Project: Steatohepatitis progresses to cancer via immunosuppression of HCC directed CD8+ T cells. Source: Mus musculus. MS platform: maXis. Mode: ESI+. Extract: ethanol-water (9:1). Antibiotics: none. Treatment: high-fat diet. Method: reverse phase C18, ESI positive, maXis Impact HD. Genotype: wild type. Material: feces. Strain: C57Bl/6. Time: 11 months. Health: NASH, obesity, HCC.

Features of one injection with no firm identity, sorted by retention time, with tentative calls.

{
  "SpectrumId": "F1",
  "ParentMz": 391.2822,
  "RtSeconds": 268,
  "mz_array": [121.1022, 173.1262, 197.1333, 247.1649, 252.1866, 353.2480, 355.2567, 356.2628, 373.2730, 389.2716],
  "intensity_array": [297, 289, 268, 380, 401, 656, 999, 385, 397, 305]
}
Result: Ion formula C24H39O4+; adduct and structure open.

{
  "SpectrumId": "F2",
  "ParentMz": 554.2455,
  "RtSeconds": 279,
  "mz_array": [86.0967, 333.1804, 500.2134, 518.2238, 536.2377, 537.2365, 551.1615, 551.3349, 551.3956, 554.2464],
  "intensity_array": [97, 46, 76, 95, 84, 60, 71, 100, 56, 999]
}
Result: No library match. Formula: undetermined. Losses from the precursor: H2O to 536.2377, 2 H2O to 518.2238, 3 H2O to 500.2134. Low-mass fragments fit 86.0967 C5H12N+. Commonly read as 86.0967 (leucine or isoleucine immonium), though other structures fit.

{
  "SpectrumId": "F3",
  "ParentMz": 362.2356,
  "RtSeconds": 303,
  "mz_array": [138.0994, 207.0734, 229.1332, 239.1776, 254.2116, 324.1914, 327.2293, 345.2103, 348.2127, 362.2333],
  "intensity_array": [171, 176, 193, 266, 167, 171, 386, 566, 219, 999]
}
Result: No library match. Formula: undetermined. Losses from the precursor: NH3 to 345.2103.

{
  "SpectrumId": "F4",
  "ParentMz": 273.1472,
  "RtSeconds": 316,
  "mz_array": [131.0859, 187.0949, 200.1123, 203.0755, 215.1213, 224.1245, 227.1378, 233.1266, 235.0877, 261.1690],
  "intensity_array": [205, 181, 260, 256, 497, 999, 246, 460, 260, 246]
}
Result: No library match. Formula: undetermined. Low-mass fragments fit 131.0859 C10H11+.

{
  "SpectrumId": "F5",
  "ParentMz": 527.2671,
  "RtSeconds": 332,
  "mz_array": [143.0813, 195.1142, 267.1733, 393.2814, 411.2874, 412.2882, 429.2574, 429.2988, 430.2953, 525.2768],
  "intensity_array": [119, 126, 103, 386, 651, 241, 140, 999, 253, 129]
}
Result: Best ion formula, uncertain: C27H43O8S+.

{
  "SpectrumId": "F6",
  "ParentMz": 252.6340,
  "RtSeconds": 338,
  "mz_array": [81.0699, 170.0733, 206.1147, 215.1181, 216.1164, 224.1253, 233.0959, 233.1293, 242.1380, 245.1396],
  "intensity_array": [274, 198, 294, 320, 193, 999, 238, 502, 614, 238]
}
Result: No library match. Formula: undetermined.

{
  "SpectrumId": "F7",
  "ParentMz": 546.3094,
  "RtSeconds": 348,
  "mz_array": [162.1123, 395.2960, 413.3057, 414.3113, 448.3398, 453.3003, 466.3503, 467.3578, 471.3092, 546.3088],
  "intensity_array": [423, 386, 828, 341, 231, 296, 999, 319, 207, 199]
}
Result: Best ion formula, uncertain: C27H48NO8S+. This ion alone may not settle the call.
Peak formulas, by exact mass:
  546.3088 C27H48NO8S+ precursor
  471.3092 C26H47O5S+ loss of CHNO3
  466.3503 C27H48NO5+ loss of SO3
  453.3003 C26H45O4S+ loss of CH3NO4
  448.3398 C27H46NO4+ loss of H2O4S
  413.3057 C24H45O3S+
  395.2960 C24H43O2S+
  162.1123 C7H16NO3+

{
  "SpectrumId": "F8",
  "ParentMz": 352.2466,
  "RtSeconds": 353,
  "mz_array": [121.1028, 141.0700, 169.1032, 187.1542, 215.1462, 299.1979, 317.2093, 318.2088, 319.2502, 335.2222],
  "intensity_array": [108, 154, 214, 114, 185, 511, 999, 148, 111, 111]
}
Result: Best ion formula, uncertain: C20H34NO4+.
Peak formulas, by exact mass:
  335.2222 C20H31O4+ loss of NH3
  317.2093 C20H29O3+ loss of H2O + NH3
  299.1979 C20H27O2+ loss of 2 H2O + NH3
  141.0700 C11H9+

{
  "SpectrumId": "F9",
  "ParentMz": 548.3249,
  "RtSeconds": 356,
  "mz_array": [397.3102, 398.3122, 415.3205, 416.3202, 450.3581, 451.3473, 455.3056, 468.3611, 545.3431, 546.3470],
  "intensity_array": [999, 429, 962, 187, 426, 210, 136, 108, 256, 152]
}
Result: Best ion formula, uncertain: C27H50NO8S+.
Peak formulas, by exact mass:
  450.3581 C27H48NO4+ loss of H2O4S
  416.3202 C23H46NO3S+
  415.3205 C24H47O3S+
  397.3102 C24H45O2S+

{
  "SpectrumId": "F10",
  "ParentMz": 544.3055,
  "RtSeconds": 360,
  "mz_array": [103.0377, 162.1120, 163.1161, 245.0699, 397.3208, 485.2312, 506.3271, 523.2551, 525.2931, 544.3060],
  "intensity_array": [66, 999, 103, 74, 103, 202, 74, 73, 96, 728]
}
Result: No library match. Formula: undetermined. Losses from the precursor: C3H9N to 485.2312. Low-mass fragments fit 103.0377 C4H7O3+.

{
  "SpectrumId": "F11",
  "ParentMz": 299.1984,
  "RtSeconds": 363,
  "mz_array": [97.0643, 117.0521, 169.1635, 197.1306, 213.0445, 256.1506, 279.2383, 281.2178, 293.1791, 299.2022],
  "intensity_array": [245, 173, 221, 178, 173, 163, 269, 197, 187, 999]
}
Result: Best ion formula, uncertain: C20H27O2+. A better scan would help confirm this. Much of the strong signal is not assigned to this ion.

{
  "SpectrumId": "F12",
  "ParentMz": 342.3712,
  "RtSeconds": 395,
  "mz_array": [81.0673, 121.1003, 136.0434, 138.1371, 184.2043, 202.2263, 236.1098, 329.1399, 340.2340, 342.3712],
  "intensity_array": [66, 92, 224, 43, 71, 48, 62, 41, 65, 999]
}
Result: Best ion formula, uncertain: C22H48NO+. A better scan would help confirm this.

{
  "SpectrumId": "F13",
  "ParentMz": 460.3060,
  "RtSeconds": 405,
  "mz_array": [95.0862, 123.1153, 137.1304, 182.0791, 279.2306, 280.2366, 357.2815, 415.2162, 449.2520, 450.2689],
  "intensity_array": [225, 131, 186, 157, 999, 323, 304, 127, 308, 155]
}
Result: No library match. Formula: undetermined. Low-mass fragments fit 95.0862 C7H11+.

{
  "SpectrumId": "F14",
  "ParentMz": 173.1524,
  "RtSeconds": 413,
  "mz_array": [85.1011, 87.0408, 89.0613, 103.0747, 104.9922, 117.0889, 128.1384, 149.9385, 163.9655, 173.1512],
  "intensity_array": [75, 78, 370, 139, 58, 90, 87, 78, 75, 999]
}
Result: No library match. Formula: undetermined. Losses from the precursor: C4H8 to 117.0889. Low-mass fragments fit 85.1011 C6H13+.

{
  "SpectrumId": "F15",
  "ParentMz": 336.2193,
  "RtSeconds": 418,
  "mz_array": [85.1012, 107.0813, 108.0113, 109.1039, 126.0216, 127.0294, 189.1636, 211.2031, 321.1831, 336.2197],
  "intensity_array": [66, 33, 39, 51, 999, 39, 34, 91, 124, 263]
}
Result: C16H34NO4S+; most likely C16H33NO4S as [M+H]+. No structure assigned. Class: Fatty Acyls.
Chance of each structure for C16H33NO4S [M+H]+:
  N-tetradecanoyl-taurine, CCCCCCCCCCCCCC(=O)NCCS(=O)(=O)O: 0.43
  none of these: 0.57
Peak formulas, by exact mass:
  336.2197 C16H34NO4S+ precursor
  126.0216 C2H8NO3S+
  85.1012 C6H13+

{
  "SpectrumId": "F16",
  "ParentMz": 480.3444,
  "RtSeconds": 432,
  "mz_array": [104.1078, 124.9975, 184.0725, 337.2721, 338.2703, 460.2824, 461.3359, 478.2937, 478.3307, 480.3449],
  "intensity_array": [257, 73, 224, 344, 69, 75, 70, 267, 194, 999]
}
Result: C24H51NO6P+; most likely C24H50NO6P as [M+H]+. No structure assigned.

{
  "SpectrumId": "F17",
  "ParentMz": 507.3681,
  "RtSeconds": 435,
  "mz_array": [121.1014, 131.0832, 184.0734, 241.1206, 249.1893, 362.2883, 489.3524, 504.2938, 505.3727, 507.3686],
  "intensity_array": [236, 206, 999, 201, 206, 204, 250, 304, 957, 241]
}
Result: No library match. Formula: undetermined. Low-mass fragments fit 121.1014 C9H13+.

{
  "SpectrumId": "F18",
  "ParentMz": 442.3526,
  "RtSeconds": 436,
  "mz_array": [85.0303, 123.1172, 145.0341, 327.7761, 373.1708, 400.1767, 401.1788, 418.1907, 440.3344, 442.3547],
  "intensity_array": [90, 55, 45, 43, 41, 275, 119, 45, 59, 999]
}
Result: Best ion formula, uncertain: C25H48NO5+. A better scan would help confirm this.

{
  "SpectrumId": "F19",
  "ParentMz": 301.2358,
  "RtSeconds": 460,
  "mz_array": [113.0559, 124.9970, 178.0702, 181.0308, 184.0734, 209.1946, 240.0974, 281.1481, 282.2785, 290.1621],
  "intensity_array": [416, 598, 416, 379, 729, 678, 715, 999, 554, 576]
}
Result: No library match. Formula: undetermined.

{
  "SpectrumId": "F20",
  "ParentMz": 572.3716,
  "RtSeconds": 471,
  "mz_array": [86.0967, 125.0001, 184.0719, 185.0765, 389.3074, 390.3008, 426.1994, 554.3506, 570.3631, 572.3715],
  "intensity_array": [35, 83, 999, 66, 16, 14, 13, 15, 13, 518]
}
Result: Tentatively the lipid LPC 22:4 (C30H54NO7P, [M+H]+).
Peak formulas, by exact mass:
  572.3715 C30H55NO7P+ precursor
  184.0719 C5H15NO4P+
  125.0001 C2H6O4P+

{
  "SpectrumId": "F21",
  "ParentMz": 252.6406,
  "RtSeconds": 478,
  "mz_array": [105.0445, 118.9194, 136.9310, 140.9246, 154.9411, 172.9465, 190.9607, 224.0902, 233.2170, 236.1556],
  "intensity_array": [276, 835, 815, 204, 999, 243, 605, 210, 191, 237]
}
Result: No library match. Formula: undetermined.

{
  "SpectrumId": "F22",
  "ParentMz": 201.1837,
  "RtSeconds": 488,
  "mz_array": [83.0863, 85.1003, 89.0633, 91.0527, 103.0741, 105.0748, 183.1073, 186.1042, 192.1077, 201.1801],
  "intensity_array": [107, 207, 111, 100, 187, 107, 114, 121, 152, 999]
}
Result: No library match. Formula: undetermined. Low-mass fragments fit 85.1003 C6H13+.

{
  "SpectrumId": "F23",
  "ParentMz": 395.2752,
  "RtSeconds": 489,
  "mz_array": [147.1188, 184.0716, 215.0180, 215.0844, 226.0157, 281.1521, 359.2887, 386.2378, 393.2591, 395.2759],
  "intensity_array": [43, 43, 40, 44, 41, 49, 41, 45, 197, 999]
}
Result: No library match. Formula: undetermined.

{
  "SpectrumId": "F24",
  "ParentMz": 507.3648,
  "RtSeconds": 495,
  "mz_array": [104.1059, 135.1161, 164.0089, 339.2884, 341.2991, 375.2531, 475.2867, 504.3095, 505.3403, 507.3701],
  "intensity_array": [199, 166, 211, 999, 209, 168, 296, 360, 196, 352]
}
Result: Best ion formula, uncertain: C30H51O6+. A better scan would help confirm this.

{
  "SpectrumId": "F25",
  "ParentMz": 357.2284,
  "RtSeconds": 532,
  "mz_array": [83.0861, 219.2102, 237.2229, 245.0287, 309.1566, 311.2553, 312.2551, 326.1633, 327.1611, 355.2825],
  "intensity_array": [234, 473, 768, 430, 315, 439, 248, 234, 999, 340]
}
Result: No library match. Formula: undetermined. Low-mass fragments fit 83.0861 C6H11+.

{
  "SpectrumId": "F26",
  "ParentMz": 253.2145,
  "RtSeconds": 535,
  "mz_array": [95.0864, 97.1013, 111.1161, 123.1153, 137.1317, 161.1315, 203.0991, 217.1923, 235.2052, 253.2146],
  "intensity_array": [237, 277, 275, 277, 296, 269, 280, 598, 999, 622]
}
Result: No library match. Formula: undetermined. Losses from the precursor: H2O to 235.2052, 2 H2O to 217.1923. Low-mass fragments fit 137.1317 C10H17+, 111.1161 C8H15+, 97.1013 C7H13+.

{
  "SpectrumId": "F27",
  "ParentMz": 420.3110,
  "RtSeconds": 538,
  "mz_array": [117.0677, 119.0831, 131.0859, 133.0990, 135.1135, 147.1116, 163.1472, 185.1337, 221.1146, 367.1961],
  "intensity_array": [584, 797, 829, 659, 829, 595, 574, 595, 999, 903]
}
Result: Best ion formula, uncertain: C25H42NO4+. Much of the strong signal is not assigned to this ion.

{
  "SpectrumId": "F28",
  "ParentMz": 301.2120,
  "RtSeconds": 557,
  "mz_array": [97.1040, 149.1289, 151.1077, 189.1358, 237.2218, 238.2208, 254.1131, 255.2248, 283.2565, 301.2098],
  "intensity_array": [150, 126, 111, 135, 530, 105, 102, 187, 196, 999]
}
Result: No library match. Formula: undetermined.

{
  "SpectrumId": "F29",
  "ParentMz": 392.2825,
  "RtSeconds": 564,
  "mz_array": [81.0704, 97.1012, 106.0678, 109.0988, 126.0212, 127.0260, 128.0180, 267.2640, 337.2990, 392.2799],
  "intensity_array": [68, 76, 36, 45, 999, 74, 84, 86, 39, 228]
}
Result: C20H42NO4S+; most likely C20H41NO4S as [M+H]+. No structure assigned.
Chance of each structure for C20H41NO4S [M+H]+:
  Tau-C18:0, CCCCCCCCCCCCCCCCCC(=O)NCCS(=O)(=O)O: 0.30
  none of these: 0.70
Peak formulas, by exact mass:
  392.2799 C20H42NO4S+ precursor
  126.0212 C2H8NO3S+
  97.1012 C7H13+
  81.0704 C6H9+

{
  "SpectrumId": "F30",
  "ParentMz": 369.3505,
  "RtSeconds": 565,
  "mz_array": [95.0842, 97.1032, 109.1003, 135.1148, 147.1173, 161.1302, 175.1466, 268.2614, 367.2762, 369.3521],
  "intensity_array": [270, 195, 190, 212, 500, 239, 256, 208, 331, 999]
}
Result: Best ion formula, uncertain: C27H45+.

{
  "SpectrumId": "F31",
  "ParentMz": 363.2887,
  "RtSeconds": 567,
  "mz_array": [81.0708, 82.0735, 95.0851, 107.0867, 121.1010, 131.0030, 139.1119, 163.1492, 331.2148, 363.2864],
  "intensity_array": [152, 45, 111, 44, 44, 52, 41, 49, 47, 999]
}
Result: Best ion formula, uncertain: C23H39O3+.

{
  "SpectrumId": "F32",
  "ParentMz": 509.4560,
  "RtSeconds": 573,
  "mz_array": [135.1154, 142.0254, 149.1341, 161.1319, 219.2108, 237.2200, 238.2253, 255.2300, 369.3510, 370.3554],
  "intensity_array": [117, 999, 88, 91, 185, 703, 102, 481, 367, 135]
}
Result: Ion formula C32H61O4+; adduct and structure open.

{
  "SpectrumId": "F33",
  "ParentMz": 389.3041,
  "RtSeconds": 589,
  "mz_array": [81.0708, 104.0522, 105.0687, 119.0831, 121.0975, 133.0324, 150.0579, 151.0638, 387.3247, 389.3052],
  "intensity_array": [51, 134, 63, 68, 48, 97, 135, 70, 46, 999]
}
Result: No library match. Formula: undetermined. Low-mass fragments fit 81.0708 C6H9+.

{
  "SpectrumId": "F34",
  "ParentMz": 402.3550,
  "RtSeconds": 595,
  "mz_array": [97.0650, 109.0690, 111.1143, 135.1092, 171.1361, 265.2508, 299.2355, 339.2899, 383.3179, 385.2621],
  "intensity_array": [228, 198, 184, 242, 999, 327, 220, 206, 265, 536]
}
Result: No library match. Formula: undetermined.
